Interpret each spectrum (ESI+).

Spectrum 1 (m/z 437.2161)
81.0701 <1> C6H9+
95.0856 <1> C7H11+
97.0649 <1> C6H9O+
107.0856 <1> C8H11+
109.1013 <2> C8H13+
111.0807 <1> C7H11O+
119.0856 <1> C9H11+
121.1012 <1>
123.0442 <1> C7H7O2+
127.0753 <1> C7H11O2+
133.1011 <1> C10H13+
145.1013 <1> C11H13+
198.1125 <1> C10H16NO3+
203.1062 <1> C13H15O2+
211.0848 <3> C11H12N2NaO+
235.1311 <1> C12H20NaO3+
249.1600 <1> C14H21N2O2+
291.1727 <1> C19H24NaO+
299.0707 <1>
303.1553 <1>
309.1848 <1>
315.0653 <1>
316.0721 <2>
319.1514 <1>
380.1587 <1> C19H23N3NaO4+ (loss of C3H7N)
393.2270 <1> C21H30N4NaO2+ (loss of CO2)
401.1945 <8>
402.1972 <1>
404.2143 <7>
405.1854 <1>
405.2210 <1>
409.2215 <2> C21H30N4NaO3+ (loss of CO)
418.1885 <1>
419.2035 <9>
420.2062 <1>
437.2137 <100> precursor
Assignment: Tentative composition C22H30N4NaO4+. This scan alone may not settle the call. Eluted at 4.3 min.

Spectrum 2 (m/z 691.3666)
196.0945 <100> C8H15NNaO3+
197.0979 <5>
202.0838 <13> C10H13NNaO2+
357.1783 <73>
358.1815 <9>
Assignment: Tentative composition C36H52N4NaO8+. Class: Carboxylic acids and derivatives. Eluted at 4.4 min.

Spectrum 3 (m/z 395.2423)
81.0700 <15> C6H9+
85.0285 <35> C4H5O2+
95.0492 <22> C6H7O+
95.0856 <15> C7H11+
107.0856 <19> C8H11+
109.1013 <22> C8H13+
119.0856 <21> C9H11+
121.1013 <27>
123.0441 <40> C7H7O2+
133.1013 <21> C10H13+
139.0392 <16> C7H7O3+
145.1012 <41> C11H13+
147.1170 <18> C11H15+
153.0549 <16> C8H9O3+
155.0708 <16> C8H11O3+
157.1009 <16> C12H13+
159.1167 <22> C12H15+
187.1483 <38> C14H19+
198.1128 <28>
201.1639 <24> C15H21+
205.1589 <35> C14H21O+
206.1534 <19>
249.0218 <15>
251.1755 <100>
274.0471 <20>
279.1711 <18>
287.1646 <21>
305.0115 <44>
305.1748 <19> C18H25O4+ (loss of C4H10O2)
309.1847 <17> C21H25O2+ (loss of CH10O4)
327.1953 <23> C21H27O3+ (loss of CH8O3)
345.2056 <19> C21H29O4+ (loss of CH6O2)
349.0375 <87>
359.2222 <25> C22H31O4+ (loss of 2 H2O)
377.2328 <38> C22H33O5+ (loss of H2O)
395.2434 <41> precursor
Assignment: Likely formula C22H34O6 ([M+H]+, ion C22H35O6+). This scan alone may not settle the call. Eluted at 4.3 min.

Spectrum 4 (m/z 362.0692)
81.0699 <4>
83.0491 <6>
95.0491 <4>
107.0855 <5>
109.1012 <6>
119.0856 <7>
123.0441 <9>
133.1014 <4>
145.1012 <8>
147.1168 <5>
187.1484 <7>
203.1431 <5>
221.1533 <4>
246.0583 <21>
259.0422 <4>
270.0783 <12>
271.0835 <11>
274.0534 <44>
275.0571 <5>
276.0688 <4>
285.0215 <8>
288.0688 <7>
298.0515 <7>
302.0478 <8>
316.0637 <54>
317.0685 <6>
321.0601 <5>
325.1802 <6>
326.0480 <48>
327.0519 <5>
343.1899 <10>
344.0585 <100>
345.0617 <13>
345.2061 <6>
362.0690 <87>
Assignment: Reads as iron adduct ion (FeC16H20NO5+). Eluted at 4.4 min.

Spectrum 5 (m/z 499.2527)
140.0318 <12> C4H7NNaO3+
207.0741 <15> C8H12N2NaO3+
225.0845 <32> C8H14N2NaO4+
338.1685 <100> C14H25N3NaO5+
339.1715 <10>
499.2527 <28> precursor
Assignment: Tentative composition C24H36N4NaO6+. Eluted at 4.3 min.

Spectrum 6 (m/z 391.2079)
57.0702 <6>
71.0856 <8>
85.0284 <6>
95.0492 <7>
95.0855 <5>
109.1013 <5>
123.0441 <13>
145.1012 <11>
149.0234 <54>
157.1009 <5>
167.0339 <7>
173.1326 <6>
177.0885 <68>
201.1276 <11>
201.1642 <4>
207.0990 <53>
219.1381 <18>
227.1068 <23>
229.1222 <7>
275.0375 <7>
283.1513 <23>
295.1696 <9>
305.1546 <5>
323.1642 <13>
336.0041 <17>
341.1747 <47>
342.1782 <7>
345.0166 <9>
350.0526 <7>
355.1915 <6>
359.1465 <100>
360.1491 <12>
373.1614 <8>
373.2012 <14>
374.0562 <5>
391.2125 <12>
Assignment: Reads as calcium adduct ion (CaC16H35N2O6+). Eluted at 4.4 min.

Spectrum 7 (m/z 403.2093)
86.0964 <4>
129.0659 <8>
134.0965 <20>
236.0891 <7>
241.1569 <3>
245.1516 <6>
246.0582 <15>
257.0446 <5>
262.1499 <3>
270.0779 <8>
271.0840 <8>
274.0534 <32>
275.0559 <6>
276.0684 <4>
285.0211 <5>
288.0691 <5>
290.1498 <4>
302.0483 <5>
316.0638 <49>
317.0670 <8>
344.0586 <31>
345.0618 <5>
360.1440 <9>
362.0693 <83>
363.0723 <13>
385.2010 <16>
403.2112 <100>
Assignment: Reads as iron adduct ion (FeC15H38N3O4Na+). Eluted at 4.4 min.

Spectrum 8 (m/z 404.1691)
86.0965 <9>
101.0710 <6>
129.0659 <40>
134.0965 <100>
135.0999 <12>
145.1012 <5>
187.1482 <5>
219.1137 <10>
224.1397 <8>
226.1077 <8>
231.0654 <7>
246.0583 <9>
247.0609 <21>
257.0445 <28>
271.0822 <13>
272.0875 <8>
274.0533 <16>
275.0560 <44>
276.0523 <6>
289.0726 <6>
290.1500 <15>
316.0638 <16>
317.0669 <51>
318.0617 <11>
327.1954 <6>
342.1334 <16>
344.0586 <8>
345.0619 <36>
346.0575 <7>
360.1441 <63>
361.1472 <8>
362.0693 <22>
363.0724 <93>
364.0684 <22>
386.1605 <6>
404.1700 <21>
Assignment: Tentative composition C21H26NO7+. This scan alone may not settle the call. Eluted at 4.4 min.

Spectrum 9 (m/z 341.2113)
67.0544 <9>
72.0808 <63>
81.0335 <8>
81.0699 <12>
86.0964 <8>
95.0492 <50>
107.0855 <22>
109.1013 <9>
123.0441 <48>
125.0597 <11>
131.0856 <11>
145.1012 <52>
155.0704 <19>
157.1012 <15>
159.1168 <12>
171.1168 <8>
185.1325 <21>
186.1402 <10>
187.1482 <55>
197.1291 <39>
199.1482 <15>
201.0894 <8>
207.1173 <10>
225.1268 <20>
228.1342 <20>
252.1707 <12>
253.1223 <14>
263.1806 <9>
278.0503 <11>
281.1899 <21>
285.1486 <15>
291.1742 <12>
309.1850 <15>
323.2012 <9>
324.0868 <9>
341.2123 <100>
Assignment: Losses from the precursor: H2O to 323.2012, CH4O to 309.1850, C4H8 to 285.1486, C2H4O2 to 281.1899. Fragments with one fitting formula: 171.1168 C13H15+, 159.1168 C12H15+, 157.1012 C12H13+, 155.0704 C8H11O3+, 145.1012 C11H13+, 131.0856 C10H11+, 125.0597 C7H9O2+, 123.0441 C7H7O2+, 109.1013 C8H13+, 107.0855 C8H11+, 95.0492 C6H7O+, 86.0964 C5H12N+, 81.0699 C6H9+, 81.0335 C5H5O+, 72.0808 C4H10N+, 67.0544 C5H7+. Eluted at 4.4 min.

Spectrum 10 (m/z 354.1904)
87.0422 <15>
99.0421 <17>
102.0530 <11>
119.0834 <27>
133.0992 <28>
137.0576 <30>
145.0990 <14>
159.1170 <14> C12H15+
161.0962 <49> C11H13O+
168.1020 <13> C9H14NO2+
175.1119 <20> C12H15O+
177.1276 <41> C12H17O+
179.1068 <66> C11H15O2+
193.1223 <17> C12H17O2+
201.0893 <13>
205.1225 <12> C13H17O2+
210.1128 <26> C11H16NO3+
211.1115 <10> C15H15O+
229.1224 <10> C15H17O2+
239.1435 <11> C17H19O+
241.1224 <15> C16H17O2+
252.1232 <36> C13H18NO4+
253.1246 <11>
255.1382 <19> C17H19O2+ (loss of CH9NO4)
267.1383 <16>
269.1500 <13>
271.1316 <10>
273.1487 <11> C17H21O3+ (loss of CH7NO3)
283.1332 <28> C18H19O3+ (loss of H9NO3)
285.1487 <13>
301.1434 <38> C18H21O4+ (loss of 2 H2O + NH3)
317.0811 <31>
318.0842 <100>
319.1539 <41> C18H23O5+ (loss of H2O + NH3)
336.0935 <16>
337.1641 <17> C18H25O6+ (loss of NH3)
Assignment: Composition C18H28NO6+; not identified further. This scan alone may not settle the call. Eluted at 4.3 min.

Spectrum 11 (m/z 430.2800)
58.0654 <33>
71.0492 <30> C4H7O+
72.0808 <26>
74.0601 <59>
85.0285 <70> C4H5O2+
86.0965 <60>
95.0855 <23> C7H11+
99.0441 <32> C5H7O2+
107.0856 <22> C8H11+
109.1012 <31> C8H13+
117.0547 <26> C5H9O3+
119.0857 <26> C9H11+
121.1011 <26>
127.1118 <28> C8H15O+
132.0808 <38>
133.1013 <25> C10H13+
145.1012 <66> C11H13+
157.1012 <29> C12H13+
159.1170 <52> C12H15+
160.0759 <23> C10H10NO+
187.1472 <100> C14H19+
188.0707 <49> C11H10NO2+
189.1030 <36>
201.1640 <80> C15H21+
205.1588 <85> C14H21O+
214.1078 <54> C10H16NO4+
217.0982 <33>
247.1677 <48>
318.1443 <64>
327.1954 <43> C21H27O3+
330.1817 <22> C20H26O4+•
345.2058 <73> C21H29O4+ (loss of CH11NO3)
359.2222 <33> C22H31O4+ (loss of H9NO3)
363.2174 <39> C21H31O5+ (loss of CH9NO2)
377.2343 <58>
412.2856 <38>
Assignment: Tentative composition C22H40NO7+. Eluted at 4.3 min.

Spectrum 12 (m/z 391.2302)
71.0856 <4> C5H11+
95.0492 <5> C6H7O+
123.0441 <6> C7H7O2+
145.1013 <5> C11H13+
149.0235 <23> C8H5O3+
177.0885 <100> C7H9N6+
178.0926 <4>
201.1277 <6>
207.0990 <85> C8H11N6O+
208.1028 <5>
219.1380 <7>
227.1067 <9>
235.1315 <5>
275.0377 <5>
283.1515 <40>
295.1695 <5>
323.1646 <7>
336.0044 <6>
341.1749 <18>
345.0163 <4>
355.1902 <5>
359.1466 <39>
360.1493 <5>
373.2008 <7>
Assignment: Likely Hexa(methoxymethyl)melamine, COCN(COC)c1nc(N(COC)COC)nc(N(COC)COC)n1 or a close isomer (C15H30N6O6, [M+H]+). Class: Organonitrogen compounds. Eluted at 4.4 min.
Chance of each structure for C15H30N6O6 [M+H]+: Hexa(methoxymethyl)melamine, COCN(COC)c1nc(N(COC)COC)nc(N(COC)COC)n1 0.43; something else 0.57

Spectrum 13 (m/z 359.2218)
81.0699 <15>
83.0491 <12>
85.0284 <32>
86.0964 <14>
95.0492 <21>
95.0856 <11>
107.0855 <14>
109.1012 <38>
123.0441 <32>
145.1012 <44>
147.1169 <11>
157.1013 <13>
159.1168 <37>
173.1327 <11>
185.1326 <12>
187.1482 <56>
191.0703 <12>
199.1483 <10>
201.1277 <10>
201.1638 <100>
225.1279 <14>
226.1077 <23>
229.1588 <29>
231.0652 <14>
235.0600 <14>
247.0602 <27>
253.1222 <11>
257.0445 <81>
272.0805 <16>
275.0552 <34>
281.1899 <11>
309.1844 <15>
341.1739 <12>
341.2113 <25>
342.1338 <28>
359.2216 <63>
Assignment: Losses from the precursor: H2O to 341.2113. Fragments with one fitting formula: 173.1327 C13H17+, 159.1168 C12H15+, 157.1013 C12H13+, 147.1169 C11H15+, 145.1012 C11H13+, 123.0441 C7H7O2+, 109.1012 C8H13+, 107.0855 C8H11+, 95.0856 C7H11+, 95.0492 C6H7O+, 86.0964 C5H12N+, 85.0284 C4H5O2+, 83.0491 C5H7O+, 81.0699 C6H9+. Eluted at 4.3 min.

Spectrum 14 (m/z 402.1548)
58.0654 <10> C3H8N+
69.0701 <3> C5H9+
86.0965 <47> C5H12N+
115.0866 <9>
132.0808 <3> C9H10N+
134.0966 <5> C9H12N+
143.0816 <15>
157.1336 <9>
163.0365 <5>
189.1025 <10>
191.0703 <5> C11H11O3+
217.0974 <17>
224.1400 <4>
233.0809 <6> C13H13O4+
243.1358 <6>
247.0605 <6> C13H11O5+
257.0445 <18> C14H9O5+
261.1463 <20>
262.1497 <5>
274.0530 <4>
275.0556 <5> C14H11O6+
288.1346 <11>
289.0708 <23> C15H13O6+
299.0550 <29> C16H11O6+
312.1705 <7>
316.0631 <7>
317.0654 <15> C16H13O7+ (loss of C5H11N)
341.1384 <3> C20H21O5+ (loss of CH3NO2)
342.1332 <4> C19H20NO5+ (loss of C2H4O2)
344.0582 <4>
358.1650 <3> C20H24NO5+ (loss of CO2)
360.1442 <15> C19H22NO6+ (loss of C2H2O)
362.0695 <11>
383.1798 <9>
384.1435 <5> C21H22NO6+ (loss of H2O)
402.1534 <100> precursor
Assignment: Tentative composition C21H24NO7+. Eluted at 4.3 min.

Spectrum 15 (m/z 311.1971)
69.0700 <5> C5H9+
71.0492 <2> C4H7O+
81.0699 <3> C6H9+
86.0965 <37> C5H12N+
93.0699 <2> C7H9+
95.0855 <3> C7H11+
99.0804 <2> C6H11O+
107.0855 <2> C8H11+
109.1014 <3> C8H13+
119.0857 <2> C9H11+
121.1010 <2>
133.1014 <2> C10H13+
134.0965 <3> C9H12N+
135.1170 <2> C10H15+
138.1278 <5> C9H16N+
145.1013 <2> C11H13+
152.1070 <6> C9H14NO+
156.1019 <4> C8H14NO2+
180.1019 <7> C10H14NO2+
197.1292 <3> C10H17N2O2+
198.1129 <3> C10H16NO3+
212.9720 <2>
213.9747 <2>
220.1696 <19> C14H22NO+ (loss of C2H5NO3)
227.9539 <2>
231.9854 <2>
255.0757 <3>
256.1807 <13>
265.1912 <43> C15H25N2O2+ (loss of CH2O2)
266.1751 <10> C15H24NO3+ (loss of CH3NO)
266.1957 <2>
275.2014 <4>
283.2016 <5> C15H27N2O3+ (loss of CO)
293.2156 <5>
294.1696 <2> C16H24NO4+ (loss of NH3)
311.1971 <100> precursor
Assignment: Tentative composition C16H27N2O4+. This scan alone may not settle the call. Eluted at 4.4 min.

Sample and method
Sample origin: Alternaria
MS platform: Q Exactive
Preparation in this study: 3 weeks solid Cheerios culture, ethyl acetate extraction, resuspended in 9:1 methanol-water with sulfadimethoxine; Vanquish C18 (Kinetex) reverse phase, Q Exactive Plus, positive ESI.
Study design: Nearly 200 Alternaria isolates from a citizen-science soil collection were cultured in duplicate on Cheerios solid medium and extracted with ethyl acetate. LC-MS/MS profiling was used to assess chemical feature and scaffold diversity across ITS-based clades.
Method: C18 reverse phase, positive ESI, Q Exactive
Material: fungal culture extract
Time: 3 weeks
Extract: ethyl acetate
Data set: Chemical and Genetic Fungal Diversity
